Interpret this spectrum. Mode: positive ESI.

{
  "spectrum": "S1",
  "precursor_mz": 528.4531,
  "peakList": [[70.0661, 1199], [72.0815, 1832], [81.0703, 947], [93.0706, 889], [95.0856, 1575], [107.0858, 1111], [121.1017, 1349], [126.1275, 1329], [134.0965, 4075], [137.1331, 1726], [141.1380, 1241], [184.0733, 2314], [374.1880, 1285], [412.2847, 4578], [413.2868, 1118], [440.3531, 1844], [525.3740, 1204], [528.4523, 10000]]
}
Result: Low-mass fragments fit 141.1380 C8H17N2+, 134.0965 C9H12N+, 126.1275 C8H16N+, 107.0858 C8H11+, 95.0856 C7H11+, 93.0706 C7H9+, 81.0703 C6H9+, 72.0815 C4H10N+, 70.0661 C4H8N+. Possible markers: 70.0661 (proline immonium). Observed at 11.7 min.

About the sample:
Source: Tethya (sponge)
Preparation in this study: Freeze-dried sponge tissue extracted in dichloromethane-methanol 1:1, resuspended in methanol; C18 reversed-phase UPLC, Bruker ImpactII Qq-TOF, positive ESI, data-dependent MS/MS.
Sample: setting: Solomon Islands; method: C18 reversed phase, positive ESI, Bruker ImpactII Qq-TOF; material: frozen sponge tissue; extract: dichloromethane-methanol (1:1)
Project: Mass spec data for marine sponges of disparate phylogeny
Keywords: Marine sponge, Natural products
